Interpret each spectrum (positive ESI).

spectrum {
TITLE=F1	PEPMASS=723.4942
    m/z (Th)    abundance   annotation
      95.085          7.5
     121.100          7.1
     135.116          7.2    C10H15+
     149.000         53.7
     165.169          5.9
     335.260          7.8  C21H35O3+
     467.254         11.9 C23H41NaO6P+
     575.499          9.3 C35H68NaO4+
     597.487         48.2
     598.493         24.2 C37H67NaO4+•
     599.507         11.0
     600.508          6.1
     601.520         12.6 C37H70NaO4+
     637.247          5.9
     685.428         12.5
     720.533          8.6
     721.485         15.4
     723.492        100.0  precursor
}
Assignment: Ion C39H73NaO8P+, likely [M+Na]+ of C39H73O8P; structure open. Class: Glycerophospholipids. Observed at 12.1 min.
Structure candidates for C39H73O8P [M+Na]+, most likely first: 1-palmitoyl-2-linoleoyl-glycero-3-phosphoethanol, CCCCCC=CCC=CCCCCCCCC(=O)OC(COC(=O)CCCCCCCCCCCCCCC)COP(=O)(O)OCC: 0.20; CCCCC=CCC=CCCCCCCCC(=O)OC(COC(=O)CCCCCCCCCCCCCCCC)COP(=O)(O)OCC: 0.09; CCCCC=CCCCCCCCC(=O)OCC(COP(=O)(O)OCC)OC(=O)CCCCCCCCCC=CCCCCCCCC: 0.04; CCCCCC=CCCCCCCCC(=O)OCC(COP(=O)(O)OCC)OC(=O)CCCCCCCC=CCCCCCCCCC: 0.03; other: 0.64

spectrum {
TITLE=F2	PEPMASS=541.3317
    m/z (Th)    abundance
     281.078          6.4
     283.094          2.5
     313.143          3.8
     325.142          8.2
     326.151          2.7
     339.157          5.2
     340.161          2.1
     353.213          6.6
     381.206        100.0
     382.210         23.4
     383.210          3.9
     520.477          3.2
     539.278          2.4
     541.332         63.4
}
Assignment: Formula candidates: C28H49N2O6S+, score 0.25. Observed at 12.2 min.

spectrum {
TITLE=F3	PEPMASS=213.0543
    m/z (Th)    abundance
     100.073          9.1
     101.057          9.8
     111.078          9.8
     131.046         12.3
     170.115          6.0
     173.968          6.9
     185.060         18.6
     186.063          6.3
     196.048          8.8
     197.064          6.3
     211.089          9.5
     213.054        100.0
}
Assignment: Ion formula C13H9O3+; adduct and structure open. A better scan would help confirm this. Observed at 12.2 min.

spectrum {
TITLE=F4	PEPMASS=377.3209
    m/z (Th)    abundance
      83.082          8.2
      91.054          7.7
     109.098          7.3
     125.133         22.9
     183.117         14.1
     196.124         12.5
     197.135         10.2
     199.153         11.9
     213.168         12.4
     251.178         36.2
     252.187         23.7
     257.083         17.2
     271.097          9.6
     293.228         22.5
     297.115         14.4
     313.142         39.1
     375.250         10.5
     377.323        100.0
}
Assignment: By mass alone: 125.133 C9H17+, 91.054 C7H7+. Commonly read as 91.054 (benzyl or tropylium), though other structures fit. Observed at 12.1 min.

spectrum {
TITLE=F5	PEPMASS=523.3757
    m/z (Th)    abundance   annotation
     133.099          7.8
     142.938         10.8
     209.087          5.5
     219.139          5.7
     229.084          8.0 C12H14NaO3+
     241.208          5.7
     265.082         40.5
     267.105          5.1
     281.046          5.8
     281.078         20.1
     421.308         73.5 C27H42NaO2+
     422.311         29.1
     423.310          5.7
     521.276          6.7
     521.307          5.2
     521.342          5.5
     521.398          7.4
     523.378        100.0  precursor
}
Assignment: Ion formula probably C32H52NaO4+. Observed at 12.2 min.

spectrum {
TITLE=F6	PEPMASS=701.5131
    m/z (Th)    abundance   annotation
      81.033          4.4     C5H5O+
      95.082          6.7
      97.099          7.3
     133.102          5.0    C10H13+
     183.041          6.8  C5H12O5P+
     217.121          5.3
     239.244          9.6
     333.197          4.7
     337.282          6.7
     442.299          4.4
     573.488         11.7  C37H65O4+
     574.503          5.9
     575.504        100.0  C37H67O4+
     576.508         43.0
     577.510         13.1
     699.472          5.7
     699.524          6.2
     701.503          7.2
}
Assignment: Ion C39H74O8P+, likely [M+H]+ of C39H73O8P; structure open. Observed at 12.1 min.
Structure candidates for C39H73O8P [M+H]+, most likely first: 1-palmitoyl-2-linoleoyl-glycero-3-phosphoethanol, CCCCCC=CCC=CCCCCCCCC(=O)OC(COC(=O)CCCCCCCCCCCCCCC)COP(=O)(O)OCC: 0.15; CCCCCCCC=CCCCCCCCC(=O)OCC(COP(=O)(O)OCC)OC(=O)CCCCCCCC=CCCCCCCC: 0.07; CCCCCC=CCCCCCCCC(=O)OCC(COP(=O)(O)OCC)OC(=O)CCCCCCCC=CCCCCCCCCC: 0.06; CCCC=CCCCCCCCC(=O)OCC(COP(=O)(O)OCC)OC(=O)CCCCCCCCCC=CCCCCCCCCC: 0.05; CCCCC=CCCCCCCCC(=O)OCC(COP(=O)(O)OCC)OC(=O)CCCCCCCCCC=CCCCCCCCC: 0.04; other: 0.63

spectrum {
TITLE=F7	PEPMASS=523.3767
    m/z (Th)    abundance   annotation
     123.045          3.0    C7H7O2+
     142.936          3.0
     152.042          2.9
     161.133          3.2    C12H17+
     165.048          3.7
     177.087          3.5
     265.093          9.4
     281.080         10.9
     282.078          3.9
     299.084          4.0
     350.222          2.9
     421.308         70.9
     422.309         25.4
     423.329          2.9
     425.204          2.9
     463.275          2.8
     521.272          6.0
     523.378        100.0  precursor
}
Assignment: Ion formula probably C32H52NaO4+. Observed at 12.1 min.

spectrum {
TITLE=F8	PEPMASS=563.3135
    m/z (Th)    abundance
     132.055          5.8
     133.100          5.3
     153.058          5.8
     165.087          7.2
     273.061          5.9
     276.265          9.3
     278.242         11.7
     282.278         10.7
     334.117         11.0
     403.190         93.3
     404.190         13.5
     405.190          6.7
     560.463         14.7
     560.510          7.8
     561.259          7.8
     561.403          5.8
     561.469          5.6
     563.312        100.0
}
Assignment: By mass alone: 133.100 C10H13+, 132.055 C7H6N3+. Observed at 12.2 min.

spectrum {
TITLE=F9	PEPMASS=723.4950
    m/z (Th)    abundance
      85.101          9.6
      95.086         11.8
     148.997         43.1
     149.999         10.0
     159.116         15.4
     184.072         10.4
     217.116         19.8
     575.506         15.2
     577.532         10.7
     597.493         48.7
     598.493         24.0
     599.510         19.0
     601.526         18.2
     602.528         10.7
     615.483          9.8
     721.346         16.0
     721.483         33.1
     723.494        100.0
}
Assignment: Ion formula probably C41H72O8P+. A better scan would help confirm this. Observed at 12.1 min.

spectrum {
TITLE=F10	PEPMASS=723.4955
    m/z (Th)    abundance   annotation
      95.084          7.8
     121.101          8.4     C9H13+
     127.014          6.4
     148.998         53.9 C2H7NaO4P+
     181.082          6.0
     203.182          5.9
     263.242          7.0
     295.146          7.2
     597.488         36.4
     597.547          7.5  C37H73O5+
     598.491         24.7 C37H67NaO4+•
     599.509          7.1
     601.523         14.5
     602.526          6.0
     706.495          6.1
     721.495         25.8
     721.580          6.3
     723.494        100.0  precursor
}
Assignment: Ion C39H73NaO8P+, likely [M+Na]+ of C39H73O8P; structure open. Observed at 12.1 min.
Structure candidates for C39H73O8P [M+Na]+, most likely first: 1-palmitoyl-2-linoleoyl-glycero-3-phosphoethanol, CCCCCC=CCC=CCCCCCCCC(=O)OC(COC(=O)CCCCCCCCCCCCCCC)COP(=O)(O)OCC: 0.20; CCCCC=CCC=CCCCCCCCC(=O)OC(COC(=O)CCCCCCCCCCCCCCCC)COP(=O)(O)OCC: 0.12; CCCC=CCC=CCCCCCCCC(=O)OC(COC(=O)CCCCCCCCCCCCCCCCC)COP(=O)(O)OCC: 0.10; CCCCCC=CCC=CCCCCCCCC(=O)OC(COC(=O)C(C)CCCCCCCCCCCCC)COP(=O)(O)OCC: 0.09; other: 0.49

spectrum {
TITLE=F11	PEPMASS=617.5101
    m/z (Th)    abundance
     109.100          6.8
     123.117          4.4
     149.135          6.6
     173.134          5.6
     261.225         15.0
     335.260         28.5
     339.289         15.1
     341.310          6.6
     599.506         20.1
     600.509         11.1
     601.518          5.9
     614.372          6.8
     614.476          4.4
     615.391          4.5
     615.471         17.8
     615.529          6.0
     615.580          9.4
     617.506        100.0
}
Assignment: By mass alone: 123.117 C9H15+. Observed at 12.1 min.

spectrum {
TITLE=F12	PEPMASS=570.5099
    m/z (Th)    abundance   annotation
      81.030          6.3
     125.060          7.6    C7H9O2+
     229.088          5.6
     243.170         16.2
     262.251         24.2
     263.248          6.6
     272.258         10.4 C16H34NO2+
     280.264         12.4  C18H34NO+
     281.270          7.7
     298.275         22.1 C18H36NO2+
     327.161          6.6
     345.242         43.2
     346.243          9.6
     534.492         17.7
     552.500        100.0 C34H66NO4+
     553.502         43.6
     554.497          6.7
     570.509         88.6  precursor
}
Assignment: Probably Cer 34:1;O4, C34H67NO5, as [M+H]+. A better scan would help confirm this. Observed at 12.1 min.

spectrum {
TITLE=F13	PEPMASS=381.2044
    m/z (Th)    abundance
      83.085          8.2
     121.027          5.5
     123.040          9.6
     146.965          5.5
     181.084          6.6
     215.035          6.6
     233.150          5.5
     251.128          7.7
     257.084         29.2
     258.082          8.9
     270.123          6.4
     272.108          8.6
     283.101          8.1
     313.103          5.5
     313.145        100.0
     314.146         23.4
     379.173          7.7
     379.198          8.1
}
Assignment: Ion formula probably C22H30NaO4+. A better scan would help confirm this. Observed at 12.2 min.

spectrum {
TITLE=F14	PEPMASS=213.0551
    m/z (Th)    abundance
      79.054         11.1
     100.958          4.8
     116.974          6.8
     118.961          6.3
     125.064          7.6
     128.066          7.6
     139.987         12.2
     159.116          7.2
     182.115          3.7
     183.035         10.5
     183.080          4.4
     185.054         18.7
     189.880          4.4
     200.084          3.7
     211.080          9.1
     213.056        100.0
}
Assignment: Ion formula probably C13H9O3+. A better scan would help confirm this. Observed at 12.2 min.

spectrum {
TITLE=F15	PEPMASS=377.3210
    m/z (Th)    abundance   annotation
      83.086          8.4     C6H11+
     125.133         11.8     C9H17+
     143.082          2.3
     171.115          2.2
     183.118          5.5
     185.130          3.6
     199.146          3.7
     209.130          2.4
     237.165          2.9    C18H21+
     251.180         14.8    C19H23+
     252.185          9.9
     253.195         10.0    C19H25+
     254.196          2.6
     283.244          4.3
     293.227          4.8    C22H29+
     307.245          2.7
     313.145          5.2
     377.321        100.0  precursor
}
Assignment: Ion formula probably C28H41+. A better scan would help confirm this. Observed at 12.1 min.

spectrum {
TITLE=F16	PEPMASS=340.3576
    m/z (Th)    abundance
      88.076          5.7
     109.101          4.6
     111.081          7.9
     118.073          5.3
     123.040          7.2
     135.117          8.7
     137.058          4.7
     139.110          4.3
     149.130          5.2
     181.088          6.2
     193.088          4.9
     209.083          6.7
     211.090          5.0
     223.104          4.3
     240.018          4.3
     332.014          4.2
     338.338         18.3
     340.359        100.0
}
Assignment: Ion formula probably C22H46NO+. A better scan would help confirm this. Observed at 12.1 min.

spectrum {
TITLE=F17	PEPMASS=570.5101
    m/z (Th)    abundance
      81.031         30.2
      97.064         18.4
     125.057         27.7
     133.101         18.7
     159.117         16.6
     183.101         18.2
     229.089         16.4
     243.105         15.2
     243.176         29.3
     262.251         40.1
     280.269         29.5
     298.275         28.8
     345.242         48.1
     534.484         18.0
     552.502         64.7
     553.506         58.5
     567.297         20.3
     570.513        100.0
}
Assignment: Ion formula C34H68NO5+; adduct and structure open. Observed at 12.1 min.

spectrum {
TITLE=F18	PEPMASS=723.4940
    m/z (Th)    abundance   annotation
      79.053         10.0
      81.070          9.0      C6H9+
     123.041          9.4  C5H8NaO2+
     123.115         14.2
     135.119          9.0
     148.997         80.8 C2H7NaO4P+
     167.006         14.3
     443.254         10.5
     467.258         12.1
     575.501         16.6
     576.508          9.5
     597.481         43.0
     598.494          8.8 C37H67NaO4+•
     599.499         20.3 C37H68NaO4+
     601.516         19.8 C37H70NaO4+
     602.510         10.5
     721.478         29.8
     723.497        100.0  precursor
}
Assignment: Ion C39H73NaO8P+, likely [M+Na]+ of C39H73O8P; structure open. Class: Glycerophospholipids. Observed at 12.2 min.
Structure candidates for C39H73O8P [M+Na]+, most likely first: 1-palmitoyl-2-linoleoyl-glycero-3-phosphoethanol, CCCCCC=CCC=CCCCCCCCC(=O)OC(COC(=O)CCCCCCCCCCCCCCC)COP(=O)(O)OCC: 0.19; CCCCCC=CCC=CCCCCCCCC(=O)OC(COC(=O)C(C)CCCCCCCCCCCCC)COP(=O)(O)OCC: 0.12; CCCCC=CCC=CCCCCCCCC(=O)OC(COC(=O)CCCCCCCCCCCCCCCC)COP(=O)(O)OCC: 0.10; CCCC=CCC=CCCCCCCCC(=O)OC(COC(=O)CCCCCCCCCCCCCCCCC)COP(=O)(O)OCC: 0.09; other: 0.50

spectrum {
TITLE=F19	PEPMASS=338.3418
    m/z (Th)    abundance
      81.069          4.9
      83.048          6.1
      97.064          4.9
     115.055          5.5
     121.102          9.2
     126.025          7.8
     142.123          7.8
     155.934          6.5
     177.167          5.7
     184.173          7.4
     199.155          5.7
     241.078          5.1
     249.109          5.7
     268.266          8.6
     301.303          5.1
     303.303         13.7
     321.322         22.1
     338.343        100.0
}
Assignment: Ion formula probably C22H44NO+. Observed at 12.1 min.

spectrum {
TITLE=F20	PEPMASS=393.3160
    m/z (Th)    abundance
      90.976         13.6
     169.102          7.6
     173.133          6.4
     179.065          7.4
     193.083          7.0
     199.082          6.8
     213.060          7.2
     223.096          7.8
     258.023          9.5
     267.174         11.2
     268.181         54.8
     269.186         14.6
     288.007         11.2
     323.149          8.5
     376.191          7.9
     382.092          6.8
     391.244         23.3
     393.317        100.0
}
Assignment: Ion formula probably C28H41O+. Observed at 12.2 min.

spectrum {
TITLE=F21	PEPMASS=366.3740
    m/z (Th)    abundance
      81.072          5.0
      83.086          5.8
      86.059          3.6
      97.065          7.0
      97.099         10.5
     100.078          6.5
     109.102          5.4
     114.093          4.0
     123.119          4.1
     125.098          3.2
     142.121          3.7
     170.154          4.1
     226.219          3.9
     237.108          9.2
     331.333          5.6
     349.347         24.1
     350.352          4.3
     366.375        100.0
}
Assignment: Probably FA 24:1 amide, C24H47NO, as [M+H]+. Observed at 12.1 min.

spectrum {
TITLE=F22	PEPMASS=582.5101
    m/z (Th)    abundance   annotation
      79.054          5.6      C6H7+
     109.103          7.3
     259.241          5.7    C19H31+
     270.243          8.4 C16H32NO2+
     276.267         66.1   C19H34N+
     277.272          9.3
     288.252         12.7 C16H34NO3+
     294.284          8.2
     345.242          9.5
     384.314         16.4
     534.495         14.8
     535.492         10.7
     546.487         23.4 C35H64NO3+
     547.490         18.2
     564.499        100.0 C35H66NO4+
     565.503         41.8
     566.510          7.0
     579.405          6.0
}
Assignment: Tentatively the lipid Cer 35:2;O4 (C35H67NO5, [M+H]+). Observed at 12.1 min.

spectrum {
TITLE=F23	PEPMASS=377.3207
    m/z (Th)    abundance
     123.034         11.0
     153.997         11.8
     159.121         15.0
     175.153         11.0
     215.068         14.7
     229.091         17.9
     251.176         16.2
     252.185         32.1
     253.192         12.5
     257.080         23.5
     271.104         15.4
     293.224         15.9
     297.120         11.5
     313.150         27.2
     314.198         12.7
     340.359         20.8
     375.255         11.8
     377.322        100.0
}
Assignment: Ion formula probably C28H41+. Much of the strong signal is not assigned to this ion. Observed at 12.1 min.

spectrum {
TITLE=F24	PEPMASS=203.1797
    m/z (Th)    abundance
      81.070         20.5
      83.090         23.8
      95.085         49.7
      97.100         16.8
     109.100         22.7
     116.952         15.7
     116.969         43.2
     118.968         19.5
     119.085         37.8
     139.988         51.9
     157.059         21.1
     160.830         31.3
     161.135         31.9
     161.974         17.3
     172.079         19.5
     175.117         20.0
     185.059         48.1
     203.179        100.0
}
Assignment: Ion formula probably C15H23+. Much of the strong signal is not assigned to this ion. Observed at 12.1 min.

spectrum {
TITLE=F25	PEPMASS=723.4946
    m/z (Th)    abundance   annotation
     121.099          7.9
     122.066          7.8
     123.117          8.4     C9H15+
     148.998         32.5 C2H7NaO4P+
     161.134          9.1
     229.085          6.8  C14H13O3+
     249.161          6.8
     263.240         10.3
     575.504          9.5
     597.484         54.4
     598.500         30.2
     599.492          9.1
     601.523         18.5
     685.437          7.2
     686.441         14.8
     721.471          8.3
     721.536         11.8
     723.494        100.0  precursor
}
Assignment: Ion C39H73NaO8P+, likely [M+Na]+ of C39H73O8P; structure open. Observed at 12.1 min.
Structure candidates for C39H73O8P [M+Na]+, most likely first: 1-palmitoyl-2-linoleoyl-glycero-3-phosphoethanol, CCCCCC=CCC=CCCCCCCCC(=O)OC(COC(=O)CCCCCCCCCCCCCCC)COP(=O)(O)OCC: 0.21; CCCCC=CCC=CCCCCCCCC(=O)OC(COC(=O)CCCCCCCCCCCCCCCC)COP(=O)(O)OCC: 0.08; other: 0.71

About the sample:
Organism: Citrus sinensis
MS platform: maXis 4G
Preparation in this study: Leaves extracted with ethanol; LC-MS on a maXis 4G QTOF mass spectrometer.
Method: maXis 4G LC-MS
Extract: ethanol
Material: leaf
Project: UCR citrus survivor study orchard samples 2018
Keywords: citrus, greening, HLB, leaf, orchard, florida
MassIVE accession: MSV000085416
